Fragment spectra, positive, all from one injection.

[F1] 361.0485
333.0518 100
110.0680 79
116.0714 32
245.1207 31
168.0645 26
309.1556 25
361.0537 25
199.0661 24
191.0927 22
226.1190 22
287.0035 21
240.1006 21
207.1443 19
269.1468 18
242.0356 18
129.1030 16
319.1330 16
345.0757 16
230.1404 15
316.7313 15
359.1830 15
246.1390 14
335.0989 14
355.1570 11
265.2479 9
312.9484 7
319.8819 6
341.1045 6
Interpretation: Losses from the precursor: CO to 333.0518. Low-mass fragments fit 116.0714 C5H10NO2+. tR 120 s.

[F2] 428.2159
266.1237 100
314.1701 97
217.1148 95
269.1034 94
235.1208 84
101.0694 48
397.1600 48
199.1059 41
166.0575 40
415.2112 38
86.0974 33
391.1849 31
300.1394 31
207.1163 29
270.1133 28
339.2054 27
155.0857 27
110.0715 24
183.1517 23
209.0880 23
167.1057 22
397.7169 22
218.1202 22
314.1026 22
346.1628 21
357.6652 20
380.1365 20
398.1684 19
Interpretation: Low-mass fragments fit 101.0694 C4H9N2O+, 86.0974 C5H12N+. tR 135 s.

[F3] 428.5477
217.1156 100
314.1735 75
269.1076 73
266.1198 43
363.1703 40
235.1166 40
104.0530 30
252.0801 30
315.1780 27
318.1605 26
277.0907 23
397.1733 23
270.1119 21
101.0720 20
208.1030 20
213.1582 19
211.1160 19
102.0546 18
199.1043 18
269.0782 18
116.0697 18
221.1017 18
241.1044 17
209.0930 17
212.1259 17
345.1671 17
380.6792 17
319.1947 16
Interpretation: Low-mass fragments fit 116.0697 C5H10NO2+, 102.0546 C4H8NO2+, 101.0720 C4H9N2O+. tR 139 s.

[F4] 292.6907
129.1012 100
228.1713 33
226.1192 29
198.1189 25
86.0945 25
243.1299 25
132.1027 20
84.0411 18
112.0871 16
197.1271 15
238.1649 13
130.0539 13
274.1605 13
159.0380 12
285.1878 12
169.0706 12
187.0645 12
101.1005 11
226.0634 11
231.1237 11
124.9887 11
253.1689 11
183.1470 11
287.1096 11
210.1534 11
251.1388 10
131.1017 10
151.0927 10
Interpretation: Low-mass fragments fit 86.0945 C5H12N+. tR 145 s.

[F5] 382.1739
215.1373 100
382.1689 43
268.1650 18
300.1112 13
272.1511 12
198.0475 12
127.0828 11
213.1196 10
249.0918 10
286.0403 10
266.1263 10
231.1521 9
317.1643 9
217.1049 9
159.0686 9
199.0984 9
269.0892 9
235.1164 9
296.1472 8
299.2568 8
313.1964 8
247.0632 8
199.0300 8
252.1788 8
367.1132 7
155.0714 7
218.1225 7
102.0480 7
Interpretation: [M+Na]+ of C19H25N3O4; a weak lead is Pro-Phe-Pro, O=C(NC(Cc1ccccc1)C(=O)N1CCCC1C(=O)O)C1CCCN1 or something close to it. Another ion of the same compound would help confirm this. tR 146 s.
Peaks: 127.0828 = C4H12N2NaO+; 155.0714 = C8H11O3+; 198.0475 = C5H9N3NaO4+; 213.1196 = C8H18N2NaO3+; 249.0918 = C17H13O2+; 382.1689 = C19H25N3NaO4+ precursor

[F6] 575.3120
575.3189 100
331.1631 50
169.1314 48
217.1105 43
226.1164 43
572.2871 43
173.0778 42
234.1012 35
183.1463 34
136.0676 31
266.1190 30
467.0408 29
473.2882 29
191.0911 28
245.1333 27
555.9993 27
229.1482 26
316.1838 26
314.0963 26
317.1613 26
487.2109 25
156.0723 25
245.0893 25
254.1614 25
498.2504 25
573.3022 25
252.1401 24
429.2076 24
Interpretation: Ion formula probably C26H44N6NaO7+. Another ion of the same compound would help confirm this. tR 149 s.
Peaks: 183.1463 = C8H20N2NaO+; 487.2109 = C22H32N4NaO7+ (C4H12N2 lost); 498.2504 = C25H37N3NaO6+ (CH7N3O lost); 575.3189 = C26H44N6NaO7+ precursor

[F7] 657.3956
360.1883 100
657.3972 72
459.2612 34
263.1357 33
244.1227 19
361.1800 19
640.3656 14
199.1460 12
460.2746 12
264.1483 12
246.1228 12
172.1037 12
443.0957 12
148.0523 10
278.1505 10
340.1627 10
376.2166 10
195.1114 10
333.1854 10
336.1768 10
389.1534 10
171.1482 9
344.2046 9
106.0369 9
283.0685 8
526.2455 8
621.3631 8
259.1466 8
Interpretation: Ion formula probably C34H53N6O7+. tR 198 s.
Peaks: 171.1482 = C9H19N2O+; 195.1114 = C10H15N2O2+; 199.1460 = C15H19+; 244.1227 = C5H18N5O6+; 246.1228 = C13H16N3O2+; 259.1466 = C20H19+; 264.1483 = C17H18N3+; 376.2166 = C15H30N5O6+; 389.1534 = C17H21N6O5+; 459.2612 = C24H35N4O5+; 640.3656 = C34H50N5O7+ (NH3 lost); 657.3972 = C34H53N6O7+ precursor
Candidates for C34H52N6O7 [M+H]+, with the chance of each: 37% CC(C)C(N)C(=O)NC(C(=O)NC(C(=O)N1CCCC1C(=O)N1CCCC1C(=O)NC(Cc1ccccc1)C(=O)O)C(C)C)C(C)C; 63% not listed

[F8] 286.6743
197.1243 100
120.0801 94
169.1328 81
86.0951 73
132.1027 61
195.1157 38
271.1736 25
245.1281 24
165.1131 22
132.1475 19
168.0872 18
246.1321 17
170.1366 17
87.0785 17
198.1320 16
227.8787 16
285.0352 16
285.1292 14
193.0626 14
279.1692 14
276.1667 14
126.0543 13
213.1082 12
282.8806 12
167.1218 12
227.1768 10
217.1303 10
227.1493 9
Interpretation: Low-mass fragments fit 86.0951 C5H12N+. tR 203 s.

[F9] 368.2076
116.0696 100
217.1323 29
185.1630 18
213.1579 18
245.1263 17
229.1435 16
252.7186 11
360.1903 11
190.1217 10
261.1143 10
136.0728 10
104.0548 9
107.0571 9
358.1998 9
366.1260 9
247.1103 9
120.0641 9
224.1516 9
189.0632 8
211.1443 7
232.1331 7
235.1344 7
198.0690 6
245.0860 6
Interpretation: Low-mass fragments fit 120.0641 C4H10NO3+, 116.0696 C5H10NO2+. tR 208 s.

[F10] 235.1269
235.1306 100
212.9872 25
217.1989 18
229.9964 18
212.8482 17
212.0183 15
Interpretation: The ion is C12H20NaO3+. Another ion of the same compound would help confirm this. tR 295 s.

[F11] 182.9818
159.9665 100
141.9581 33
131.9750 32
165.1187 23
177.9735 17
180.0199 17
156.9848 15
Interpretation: Reads as inorganic or metal-containing ion. tR 331 s.

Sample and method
Species: Staphylococcus aureus
Mass spectrometer: maXis
Extract: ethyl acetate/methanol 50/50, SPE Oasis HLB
Clinical group: atopic dermatitis
Material: bacterial isolate extract
Dataset: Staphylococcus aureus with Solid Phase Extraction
